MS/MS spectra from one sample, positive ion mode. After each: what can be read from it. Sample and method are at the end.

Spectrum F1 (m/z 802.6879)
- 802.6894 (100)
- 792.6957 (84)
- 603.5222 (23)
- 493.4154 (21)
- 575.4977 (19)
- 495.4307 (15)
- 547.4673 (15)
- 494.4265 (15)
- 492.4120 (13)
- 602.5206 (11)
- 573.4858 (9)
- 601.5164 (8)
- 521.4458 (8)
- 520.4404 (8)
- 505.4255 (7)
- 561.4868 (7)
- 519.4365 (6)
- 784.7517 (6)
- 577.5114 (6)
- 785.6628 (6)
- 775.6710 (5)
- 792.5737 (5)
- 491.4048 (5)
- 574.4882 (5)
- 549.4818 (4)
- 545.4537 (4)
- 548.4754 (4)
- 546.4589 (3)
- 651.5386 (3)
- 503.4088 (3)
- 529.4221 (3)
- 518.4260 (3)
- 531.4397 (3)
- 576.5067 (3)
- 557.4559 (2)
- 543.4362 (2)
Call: Tentative composition C50H92NO6+. Elutes at 9.6 min.

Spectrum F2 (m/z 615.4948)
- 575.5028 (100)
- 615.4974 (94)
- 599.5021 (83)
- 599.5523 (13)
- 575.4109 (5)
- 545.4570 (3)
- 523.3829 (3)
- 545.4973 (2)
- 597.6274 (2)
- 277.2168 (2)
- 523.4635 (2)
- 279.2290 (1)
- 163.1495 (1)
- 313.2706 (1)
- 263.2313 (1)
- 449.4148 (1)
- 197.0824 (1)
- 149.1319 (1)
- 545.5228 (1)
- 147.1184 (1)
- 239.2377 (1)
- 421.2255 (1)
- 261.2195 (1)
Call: Ion C37H68NaO5+, likely [M+Na]+ of C37H68O5; structure open. Confidence 0.73. Elutes at 9.5 min.

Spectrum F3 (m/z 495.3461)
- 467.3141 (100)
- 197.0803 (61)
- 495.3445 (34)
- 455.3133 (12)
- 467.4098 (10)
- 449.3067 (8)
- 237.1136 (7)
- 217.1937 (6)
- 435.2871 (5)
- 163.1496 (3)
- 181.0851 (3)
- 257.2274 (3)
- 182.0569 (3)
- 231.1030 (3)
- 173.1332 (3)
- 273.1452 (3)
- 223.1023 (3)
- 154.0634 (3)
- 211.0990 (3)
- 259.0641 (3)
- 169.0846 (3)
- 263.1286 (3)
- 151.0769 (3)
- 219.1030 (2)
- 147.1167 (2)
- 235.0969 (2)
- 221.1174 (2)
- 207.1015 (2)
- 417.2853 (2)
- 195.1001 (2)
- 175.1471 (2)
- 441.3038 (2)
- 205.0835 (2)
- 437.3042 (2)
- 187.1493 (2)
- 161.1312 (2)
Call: Tentative composition C32H47O4+. Confidence 0.82. Elutes at 9.4 min.
Fragment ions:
495.3445 C32H47O4+ precursor
467.3141 C30H43O4+ (C2H4 lost)
449.3067 C30H41O3+ (C2H6O lost)
237.1136 C13H17O4+
197.0803 C10H13O4+

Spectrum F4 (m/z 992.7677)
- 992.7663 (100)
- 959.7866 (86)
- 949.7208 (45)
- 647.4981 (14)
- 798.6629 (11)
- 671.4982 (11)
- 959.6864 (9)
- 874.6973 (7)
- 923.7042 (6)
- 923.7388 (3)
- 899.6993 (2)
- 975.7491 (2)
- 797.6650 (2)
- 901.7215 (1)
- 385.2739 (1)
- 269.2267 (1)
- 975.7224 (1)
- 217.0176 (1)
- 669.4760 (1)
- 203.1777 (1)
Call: Tentative composition C65H102NO6+. Elutes at 9.8 min.

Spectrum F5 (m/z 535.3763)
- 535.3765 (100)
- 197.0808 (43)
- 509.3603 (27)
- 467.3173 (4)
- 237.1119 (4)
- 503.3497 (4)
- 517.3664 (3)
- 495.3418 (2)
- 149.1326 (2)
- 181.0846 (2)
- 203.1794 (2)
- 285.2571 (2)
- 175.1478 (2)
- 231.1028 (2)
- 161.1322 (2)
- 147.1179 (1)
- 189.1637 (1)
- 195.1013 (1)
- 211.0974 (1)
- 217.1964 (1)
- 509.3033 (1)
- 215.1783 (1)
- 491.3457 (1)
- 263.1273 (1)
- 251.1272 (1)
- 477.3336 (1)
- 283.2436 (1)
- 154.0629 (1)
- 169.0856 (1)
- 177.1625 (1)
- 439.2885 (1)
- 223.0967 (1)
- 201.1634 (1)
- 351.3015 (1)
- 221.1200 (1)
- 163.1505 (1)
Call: Formula candidates: C27H55N2O6S+ (89% of fragment height). The first would be C27H54N2O6S as [M+H]+. If C27H55N2O6S+: main product ions: 517.3664 C27H53N2O5S+, 509.3603 C25H53N2O6S+, 503.3497 C26H51N2O5S+, 237.1119 C13H17O4+, 197.0808 C10H13O4+, 149.1326 C11H17+. Elutes at 9.4 min.

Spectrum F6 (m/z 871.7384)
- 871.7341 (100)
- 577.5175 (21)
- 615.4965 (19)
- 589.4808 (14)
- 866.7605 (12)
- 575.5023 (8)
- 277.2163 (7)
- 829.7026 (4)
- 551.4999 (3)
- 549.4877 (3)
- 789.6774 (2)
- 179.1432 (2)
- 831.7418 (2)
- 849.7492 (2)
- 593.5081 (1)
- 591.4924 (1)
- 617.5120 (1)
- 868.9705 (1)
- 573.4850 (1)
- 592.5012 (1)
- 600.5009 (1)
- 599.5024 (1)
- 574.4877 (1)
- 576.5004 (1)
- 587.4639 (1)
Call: Tentative composition C55H99O7+. Elutes at 9.4 min.
Fragment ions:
871.7341 C55H99O7+ precursor
789.6774 C53H89O4+ (C2H10O3 lost)
617.5120 C39H69O5+
615.4965 C39H67O5+
589.4808 C37H65O5+
577.5175 C37H69O4+
575.5023 C37H67O4+
549.4877 C35H65O4+
277.2163 C18H29O2+
179.1432 C12H19O+

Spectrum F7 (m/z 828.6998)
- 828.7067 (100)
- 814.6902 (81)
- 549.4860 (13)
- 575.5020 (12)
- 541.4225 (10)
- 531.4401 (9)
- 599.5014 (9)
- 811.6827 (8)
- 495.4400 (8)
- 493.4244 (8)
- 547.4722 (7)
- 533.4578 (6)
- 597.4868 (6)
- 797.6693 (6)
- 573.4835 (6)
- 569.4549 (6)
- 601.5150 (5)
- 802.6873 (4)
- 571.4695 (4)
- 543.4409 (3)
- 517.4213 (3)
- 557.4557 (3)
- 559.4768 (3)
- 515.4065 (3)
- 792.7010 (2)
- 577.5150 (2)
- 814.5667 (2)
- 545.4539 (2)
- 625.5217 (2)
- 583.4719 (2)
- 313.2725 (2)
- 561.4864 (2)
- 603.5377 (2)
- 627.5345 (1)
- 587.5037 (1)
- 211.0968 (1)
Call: Tentative composition C52H94NO6+. This scan alone may not settle the call. Confidence 0.80. Elutes at 9.6 min.
Fragment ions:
828.7067 C52H94NO6+ precursor
814.6902 C51H92NO6+ (CH2 lost)
811.6827 C52H91O6+ (NH3 lost)
797.6693 C51H89O6+ (CH5N lost)
599.5014 C39H67O4+
597.4868 C39H65O4+
575.5020 C37H67O4+
569.4549 C37H61O4+
549.4860 C35H65O4+
547.4722 C35H63O4+
543.4409 C35H59O4+
533.4578 C34H61O4+
531.4401 C34H59O4+
495.4400 C31H59O4+
493.4244 C31H57O4+

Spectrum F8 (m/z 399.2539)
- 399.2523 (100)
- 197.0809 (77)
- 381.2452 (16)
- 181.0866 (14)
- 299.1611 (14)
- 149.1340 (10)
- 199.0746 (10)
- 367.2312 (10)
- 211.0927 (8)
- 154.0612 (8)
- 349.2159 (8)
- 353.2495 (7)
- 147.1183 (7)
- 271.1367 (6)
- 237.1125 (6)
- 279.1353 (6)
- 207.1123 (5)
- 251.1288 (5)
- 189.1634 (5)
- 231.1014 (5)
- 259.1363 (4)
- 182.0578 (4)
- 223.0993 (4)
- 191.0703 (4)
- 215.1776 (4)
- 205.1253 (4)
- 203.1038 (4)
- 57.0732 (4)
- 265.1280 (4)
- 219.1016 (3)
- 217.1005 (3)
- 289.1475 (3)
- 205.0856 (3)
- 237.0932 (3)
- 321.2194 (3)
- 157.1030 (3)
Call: Tentative composition C25H35O4+. This scan alone may not settle the call. Confidence 0.75. Elutes at 9.5 min.
Fragment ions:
399.2523 C25H35O4+ precursor
353.2495 C24H33O2+ (CH2O2 lost)
349.2159 C24H29O2+ (CH6O2 lost)
251.1288 C14H19O4+ (C11H16 lost)
237.1125 C13H17O4+ (C12H18 lost)
231.1014 C14H15O3+ (C11H20O lost)
219.1016 C13H15O3+ (C12H20O lost)
217.1005 C17H13+ (C8H22O4 lost)
199.0746 C13H11O2+
197.0809 C10H13O4+
191.0703 C11H11O3+
189.1634 C14H21+
181.0866 C10H13O3+

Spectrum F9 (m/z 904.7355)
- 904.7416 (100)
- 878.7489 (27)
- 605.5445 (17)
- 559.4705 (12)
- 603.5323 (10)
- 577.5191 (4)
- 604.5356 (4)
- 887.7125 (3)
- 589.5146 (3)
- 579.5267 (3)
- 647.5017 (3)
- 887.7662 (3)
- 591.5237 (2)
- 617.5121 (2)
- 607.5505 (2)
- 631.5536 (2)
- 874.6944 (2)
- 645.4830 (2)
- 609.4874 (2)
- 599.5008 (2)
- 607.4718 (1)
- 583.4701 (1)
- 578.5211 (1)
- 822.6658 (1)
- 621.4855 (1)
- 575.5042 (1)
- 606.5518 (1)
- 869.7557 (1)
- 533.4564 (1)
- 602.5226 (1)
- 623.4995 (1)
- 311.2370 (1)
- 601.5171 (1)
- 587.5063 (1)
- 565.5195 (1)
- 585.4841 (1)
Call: Tentative composition C58H98NO6+. Elutes at 9.7 min.

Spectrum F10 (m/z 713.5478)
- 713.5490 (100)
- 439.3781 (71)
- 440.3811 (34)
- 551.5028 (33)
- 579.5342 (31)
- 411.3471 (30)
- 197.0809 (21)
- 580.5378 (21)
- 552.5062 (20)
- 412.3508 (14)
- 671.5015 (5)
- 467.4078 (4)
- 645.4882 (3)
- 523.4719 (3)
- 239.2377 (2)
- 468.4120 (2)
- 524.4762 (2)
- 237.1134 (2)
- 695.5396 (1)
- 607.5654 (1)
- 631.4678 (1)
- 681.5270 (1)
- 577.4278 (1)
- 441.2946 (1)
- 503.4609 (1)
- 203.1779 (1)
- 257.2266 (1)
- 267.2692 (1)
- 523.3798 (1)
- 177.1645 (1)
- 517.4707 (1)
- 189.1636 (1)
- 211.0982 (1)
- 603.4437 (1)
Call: Tentative composition C48H73O4+. This scan alone may not settle the call. Elutes at 9.5 min.

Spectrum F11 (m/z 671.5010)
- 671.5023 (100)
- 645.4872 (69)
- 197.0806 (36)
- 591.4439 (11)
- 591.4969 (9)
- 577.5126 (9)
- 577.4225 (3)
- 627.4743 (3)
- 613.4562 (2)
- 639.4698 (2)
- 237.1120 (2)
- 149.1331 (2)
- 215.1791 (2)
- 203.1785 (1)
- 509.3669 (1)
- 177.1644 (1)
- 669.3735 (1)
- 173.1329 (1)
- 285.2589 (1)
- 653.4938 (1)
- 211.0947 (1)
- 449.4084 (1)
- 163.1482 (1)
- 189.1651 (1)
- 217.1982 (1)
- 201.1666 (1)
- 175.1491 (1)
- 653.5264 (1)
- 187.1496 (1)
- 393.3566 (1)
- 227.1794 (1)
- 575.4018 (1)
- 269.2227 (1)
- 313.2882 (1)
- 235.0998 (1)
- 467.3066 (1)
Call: Formula candidates: C40H67N2O6+ (83% of fragment height). Elutes at 9.5 min.

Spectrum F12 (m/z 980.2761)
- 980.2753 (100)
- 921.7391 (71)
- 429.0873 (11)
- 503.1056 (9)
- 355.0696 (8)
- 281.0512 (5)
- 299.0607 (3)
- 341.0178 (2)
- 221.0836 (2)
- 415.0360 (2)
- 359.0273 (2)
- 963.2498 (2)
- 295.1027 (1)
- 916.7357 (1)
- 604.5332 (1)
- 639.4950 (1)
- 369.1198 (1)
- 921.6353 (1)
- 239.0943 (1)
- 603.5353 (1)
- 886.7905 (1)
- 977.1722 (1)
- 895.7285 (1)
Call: Likely siloxane background ion. Confidence 0.95. Elutes at 9.6 min.

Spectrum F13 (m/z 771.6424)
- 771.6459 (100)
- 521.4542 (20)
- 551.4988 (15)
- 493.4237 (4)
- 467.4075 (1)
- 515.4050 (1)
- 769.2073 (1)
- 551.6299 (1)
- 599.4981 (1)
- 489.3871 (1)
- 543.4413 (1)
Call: Tentative composition C47H88NaO6+. Elutes at 9.8 min.
Fragment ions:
771.6459 C47H88NaO6+ precursor
551.4988 C33H68NaO4+
515.4050 C31H56NaO4+
467.4075 C27H56NaO4+

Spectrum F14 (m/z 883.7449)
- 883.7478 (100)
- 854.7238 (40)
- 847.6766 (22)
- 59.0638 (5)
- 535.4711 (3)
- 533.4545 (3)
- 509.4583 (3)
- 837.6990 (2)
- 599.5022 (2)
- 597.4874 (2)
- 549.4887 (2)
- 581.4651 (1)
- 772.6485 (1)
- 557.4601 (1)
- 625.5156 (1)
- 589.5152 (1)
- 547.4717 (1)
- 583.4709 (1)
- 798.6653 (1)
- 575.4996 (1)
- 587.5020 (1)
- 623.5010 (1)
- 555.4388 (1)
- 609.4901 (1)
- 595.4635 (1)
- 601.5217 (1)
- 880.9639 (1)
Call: Tentative composition C55H99N2O6+. Another ion of the same compound would help confirm this. Confidence 0.78. Elutes at 9.8 min.
Fragment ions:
883.7478 C55H99N2O6+ precursor
854.7238 C54H96NO6+ (CH3N lost)
837.6990 C54H93O6+ (CH6N2 lost)
549.4887 C35H65O4+
509.4583 C32H61O4+

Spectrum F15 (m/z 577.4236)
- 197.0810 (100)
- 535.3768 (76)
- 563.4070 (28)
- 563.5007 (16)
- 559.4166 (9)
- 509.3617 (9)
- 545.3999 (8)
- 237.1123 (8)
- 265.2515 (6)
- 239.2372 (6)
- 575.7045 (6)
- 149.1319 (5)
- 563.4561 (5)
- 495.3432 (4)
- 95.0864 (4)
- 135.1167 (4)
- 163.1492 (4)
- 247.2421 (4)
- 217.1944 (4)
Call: Formula candidates: C38H57O4+ (75% of fragment height). If C38H57O4+: assigned ions: 559.4166 C38H55O3+, 545.3999 C37H53O3+, 535.3768 C35H51O4+, 509.3617 C33H49O4+, 265.2515 C18H33O+, 239.2372 C16H31O+, 237.1123 C13H17O4+, 197.0810 C10H13O4+, 149.1319 C11H17+, 95.0864 C7H11+. Losses from the precursor: C3H6 to 535.3768. Elutes at 9.5 min.

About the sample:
Species: Rattus norvegicus
Preparation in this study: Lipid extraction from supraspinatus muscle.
Material: supraspinatus muscle
Time: 60 days after surgery
Health: rotator cuff tear
Setting: left shoulder
Data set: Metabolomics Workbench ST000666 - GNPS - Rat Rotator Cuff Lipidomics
